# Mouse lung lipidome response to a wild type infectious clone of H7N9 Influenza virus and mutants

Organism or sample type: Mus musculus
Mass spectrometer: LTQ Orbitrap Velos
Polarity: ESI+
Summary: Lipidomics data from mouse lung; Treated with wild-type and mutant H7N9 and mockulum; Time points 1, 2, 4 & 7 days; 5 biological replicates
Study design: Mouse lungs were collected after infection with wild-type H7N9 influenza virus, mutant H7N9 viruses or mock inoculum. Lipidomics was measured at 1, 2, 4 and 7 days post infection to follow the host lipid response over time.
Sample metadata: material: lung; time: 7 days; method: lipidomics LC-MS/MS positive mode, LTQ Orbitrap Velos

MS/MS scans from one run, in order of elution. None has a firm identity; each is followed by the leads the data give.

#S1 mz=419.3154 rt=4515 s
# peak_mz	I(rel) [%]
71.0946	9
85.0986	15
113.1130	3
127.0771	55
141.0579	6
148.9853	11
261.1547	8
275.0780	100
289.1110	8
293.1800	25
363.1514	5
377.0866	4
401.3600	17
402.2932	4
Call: The ion is C26H43O4+. This scan alone may not settle the call. Much of the strong signal is not assigned to this ion.

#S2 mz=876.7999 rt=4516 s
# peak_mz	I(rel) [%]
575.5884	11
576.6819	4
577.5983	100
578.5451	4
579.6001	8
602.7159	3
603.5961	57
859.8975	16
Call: The ion is C55H106NO6+. This scan alone may not settle the call.

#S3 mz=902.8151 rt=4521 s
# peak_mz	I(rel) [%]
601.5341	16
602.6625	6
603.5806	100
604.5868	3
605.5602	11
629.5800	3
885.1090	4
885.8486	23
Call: The ion is C57H108NO6+. This scan alone may not settle the call.

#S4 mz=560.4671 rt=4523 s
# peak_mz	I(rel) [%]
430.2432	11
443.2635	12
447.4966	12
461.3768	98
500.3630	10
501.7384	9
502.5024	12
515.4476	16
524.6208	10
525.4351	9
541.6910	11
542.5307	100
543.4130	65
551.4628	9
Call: The ion is C35H62NO4+. This scan alone may not settle the call.

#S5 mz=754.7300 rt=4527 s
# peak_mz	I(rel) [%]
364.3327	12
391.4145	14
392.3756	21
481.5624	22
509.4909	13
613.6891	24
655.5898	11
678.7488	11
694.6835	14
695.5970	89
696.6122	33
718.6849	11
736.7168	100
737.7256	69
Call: Likely the lipid Cer 47:0;O4 (C47H95NO5, [M+H]+). (p = 0.72).
Peak formulas, by exact mass: 736.7168 C47H94NO4+; 509.4909 C33H65O3+

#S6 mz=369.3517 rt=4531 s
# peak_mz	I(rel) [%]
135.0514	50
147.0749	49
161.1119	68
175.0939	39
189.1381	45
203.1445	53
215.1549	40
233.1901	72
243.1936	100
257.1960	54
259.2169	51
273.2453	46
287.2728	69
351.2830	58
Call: The ion is C27H45+. This scan alone may not settle the call. Much of the strong signal is not assigned to this ion.

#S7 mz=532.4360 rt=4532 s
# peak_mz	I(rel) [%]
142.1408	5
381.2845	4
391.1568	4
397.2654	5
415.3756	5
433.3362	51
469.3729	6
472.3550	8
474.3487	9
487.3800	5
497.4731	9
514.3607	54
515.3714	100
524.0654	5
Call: Tentative composition C33H58NO4+. This scan alone may not settle the call.

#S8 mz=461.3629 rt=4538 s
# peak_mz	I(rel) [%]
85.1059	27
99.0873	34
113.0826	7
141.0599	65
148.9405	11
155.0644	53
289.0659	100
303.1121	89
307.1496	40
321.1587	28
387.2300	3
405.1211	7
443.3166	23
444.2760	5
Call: The ion is C29H49O4+. This scan alone may not settle the call. Much of the strong signal is not assigned to this ion.

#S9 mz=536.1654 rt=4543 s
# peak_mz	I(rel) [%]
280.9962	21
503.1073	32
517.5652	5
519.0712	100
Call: Likely siloxane background ion. This scan alone may not settle the call. (p = 0.93)

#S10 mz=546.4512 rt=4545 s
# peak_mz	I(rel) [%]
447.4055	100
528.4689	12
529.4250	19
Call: Tentative formulas, best first: C34H60NO4+ (score 0.85, explains 49%). The first would be C34H56O4 as [M+NH4]+. Losses from the precursor: NH3 to 529.4250.

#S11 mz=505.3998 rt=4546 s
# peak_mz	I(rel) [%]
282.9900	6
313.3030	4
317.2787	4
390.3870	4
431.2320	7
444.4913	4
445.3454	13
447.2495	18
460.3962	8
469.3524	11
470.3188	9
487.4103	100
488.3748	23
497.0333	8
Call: Tentative composition C30H53N2O4+. This scan alone may not settle the call.

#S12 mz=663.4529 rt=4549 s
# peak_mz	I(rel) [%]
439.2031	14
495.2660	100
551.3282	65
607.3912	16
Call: Likely Tris(2,4-di-tert-butylphenyl)phosphate, CC(C)(C)c1ccc(OP(=O)(Oc2ccc(C(C)(C)C)cc2C(C)(C)C)Oc2ccc(C(C)(C)C)cc2C(C)(C)C)c(C(C)(C)C)c1 (C42H63O4P, [M+H]+). Likely class: Organic phosphoric acids and derivatives. (p = 0.80).
Peak formulas, by exact mass: 607.3912 C38H56O4P+; 551.3282 C34H48O4P+; 495.2660 C30H40O4P+; 439.2031 C26H32O4P+
Candidates for C42H63O4P [M+H]+, with the chance of each: Tris(2,4-di-tert-butylphenyl)phosphate, CC(C)(C)c1ccc(OP(=O)(Oc2ccc(C(C)(C)C)cc2C(C)(C)C)Oc2ccc(C(C)(C)C)cc2C(C)(C)C)c(C(C)(C)C)c1, p=0.80; tris(3,5-ditert-butylphenyl) phosphate, CC(C)(C)c1cc(OP(=O)(Oc2cc(C(C)(C)C)cc(C(C)(C)C)c2)Oc2cc(C(C)(C)C)cc(C(C)(C)C)c2)cc(C(C)(C)C)c1, p=0.04; not listed, p=0.16

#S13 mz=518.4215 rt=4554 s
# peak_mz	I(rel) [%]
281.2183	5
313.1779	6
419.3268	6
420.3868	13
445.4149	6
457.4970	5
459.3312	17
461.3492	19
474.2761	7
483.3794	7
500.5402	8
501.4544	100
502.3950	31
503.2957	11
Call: Tentative composition C32H56NO4+. This scan alone may not settle the call. Much of the strong signal is not assigned to this ion.

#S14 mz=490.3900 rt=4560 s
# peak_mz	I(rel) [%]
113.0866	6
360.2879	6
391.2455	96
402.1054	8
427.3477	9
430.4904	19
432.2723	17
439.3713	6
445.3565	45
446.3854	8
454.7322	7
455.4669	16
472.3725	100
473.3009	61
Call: Tentative composition C30H52NO4+.

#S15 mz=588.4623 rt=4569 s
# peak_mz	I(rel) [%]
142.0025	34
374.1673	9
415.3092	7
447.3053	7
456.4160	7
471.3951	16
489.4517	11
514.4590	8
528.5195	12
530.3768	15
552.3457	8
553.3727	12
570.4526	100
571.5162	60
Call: Tentative composition C36H62NO5+.

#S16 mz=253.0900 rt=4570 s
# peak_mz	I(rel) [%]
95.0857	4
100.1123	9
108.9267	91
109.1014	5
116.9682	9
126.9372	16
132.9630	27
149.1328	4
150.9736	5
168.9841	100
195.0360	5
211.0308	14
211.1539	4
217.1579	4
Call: Fragments with one fitting formula: 109.1014 C8H13+.

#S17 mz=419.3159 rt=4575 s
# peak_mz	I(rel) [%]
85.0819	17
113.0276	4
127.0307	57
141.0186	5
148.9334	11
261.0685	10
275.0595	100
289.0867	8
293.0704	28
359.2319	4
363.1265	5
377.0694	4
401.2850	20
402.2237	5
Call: The ion is C26H43O4+. This scan alone may not settle the call. Much of the strong signal is not assigned to this ion.

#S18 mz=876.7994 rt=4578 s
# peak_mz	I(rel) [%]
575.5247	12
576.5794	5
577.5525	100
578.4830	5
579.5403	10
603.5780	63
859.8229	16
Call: The ion is C55H106NO6+. This scan alone may not settle the call.

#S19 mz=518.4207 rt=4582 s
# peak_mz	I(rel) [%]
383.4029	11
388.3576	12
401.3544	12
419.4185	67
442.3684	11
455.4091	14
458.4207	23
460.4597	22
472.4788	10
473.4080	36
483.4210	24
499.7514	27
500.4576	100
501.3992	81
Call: Tentative composition C32H56NO4+.

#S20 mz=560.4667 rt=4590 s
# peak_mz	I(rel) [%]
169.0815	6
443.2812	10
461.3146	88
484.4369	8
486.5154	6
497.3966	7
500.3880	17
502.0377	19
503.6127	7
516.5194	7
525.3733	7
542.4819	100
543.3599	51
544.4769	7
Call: Tentative composition C35H62NO4+. This scan alone may not settle the call. Much of the strong signal is not assigned to this ion.

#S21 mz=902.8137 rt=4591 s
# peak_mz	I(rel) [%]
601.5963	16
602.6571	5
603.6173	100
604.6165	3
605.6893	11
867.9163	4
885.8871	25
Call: The ion is C57H108NO6+. This scan alone may not settle the call.

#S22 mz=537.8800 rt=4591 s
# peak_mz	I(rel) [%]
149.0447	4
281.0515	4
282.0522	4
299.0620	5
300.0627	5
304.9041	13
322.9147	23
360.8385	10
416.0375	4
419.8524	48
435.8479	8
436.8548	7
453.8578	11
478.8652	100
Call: Likely inorganic or metal-containing ion. (p = 0.80)

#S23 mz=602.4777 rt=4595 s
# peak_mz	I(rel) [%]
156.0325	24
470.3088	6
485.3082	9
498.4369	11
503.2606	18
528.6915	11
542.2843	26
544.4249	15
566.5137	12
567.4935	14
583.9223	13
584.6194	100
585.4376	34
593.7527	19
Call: Tentative composition C37H64NO5+. This scan alone may not settle the call. Much of the strong signal is not assigned to this ion.

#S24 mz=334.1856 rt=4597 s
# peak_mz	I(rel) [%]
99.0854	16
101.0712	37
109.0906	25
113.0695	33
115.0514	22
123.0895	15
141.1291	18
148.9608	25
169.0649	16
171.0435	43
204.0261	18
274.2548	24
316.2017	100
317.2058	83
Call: Fragments with one fitting formula: 101.0712 C4H9N2O+.

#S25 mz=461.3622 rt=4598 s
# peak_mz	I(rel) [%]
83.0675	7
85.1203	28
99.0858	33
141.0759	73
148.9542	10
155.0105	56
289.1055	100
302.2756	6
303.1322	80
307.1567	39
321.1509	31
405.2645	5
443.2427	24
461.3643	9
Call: The ion is C29H49O4+. This scan alone may not settle the call. Much of the strong signal is not assigned to this ion.

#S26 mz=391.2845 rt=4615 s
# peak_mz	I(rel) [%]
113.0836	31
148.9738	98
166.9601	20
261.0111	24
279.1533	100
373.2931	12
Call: Tentative composition C24H39O4+. This scan alone may not settle the call. Much of the strong signal is not assigned to this ion.

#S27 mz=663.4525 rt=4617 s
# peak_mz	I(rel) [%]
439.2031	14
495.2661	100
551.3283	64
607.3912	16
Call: Likely Tris(2,4-di-tert-butylphenyl)phosphate, CC(C)(C)c1ccc(OP(=O)(Oc2ccc(C(C)(C)C)cc2C(C)(C)C)Oc2ccc(C(C)(C)C)cc2C(C)(C)C)c(C(C)(C)C)c1 (C42H63O4P, [M+H]+). Likely class: Organic phosphoric acids and derivatives. (p = 0.80).
Peak formulas, by exact mass: 607.3912 C38H56O4P+; 551.3283 C34H48O4P+; 495.2661 C30H40O4P+; 439.2031 C26H32O4P+
Candidates for C42H63O4P [M+H]+, with the chance of each: Tris(2,4-di-tert-butylphenyl)phosphate, CC(C)(C)c1ccc(OP(=O)(Oc2ccc(C(C)(C)C)cc2C(C)(C)C)Oc2ccc(C(C)(C)C)cc2C(C)(C)C)c(C(C)(C)C)c1, p=0.80; tris(3,5-ditert-butylphenyl) phosphate, CC(C)(C)c1cc(OP(=O)(Oc2cc(C(C)(C)C)cc(C(C)(C)C)c2)Oc2cc(C(C)(C)C)cc(C(C)(C)C)c2)cc(C(C)(C)C)c1, p=0.04; not listed, p=0.16

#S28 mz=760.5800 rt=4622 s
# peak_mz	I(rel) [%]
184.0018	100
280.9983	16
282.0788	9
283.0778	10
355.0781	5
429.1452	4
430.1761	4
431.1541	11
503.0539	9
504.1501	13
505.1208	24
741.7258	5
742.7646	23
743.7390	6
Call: Tentative composition C42H83NO8P+. This scan alone may not settle the call.

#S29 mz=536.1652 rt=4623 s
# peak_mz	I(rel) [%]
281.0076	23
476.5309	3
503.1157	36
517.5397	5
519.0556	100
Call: Likely siloxane background ion. This scan alone may not settle the call. (p = 0.93)
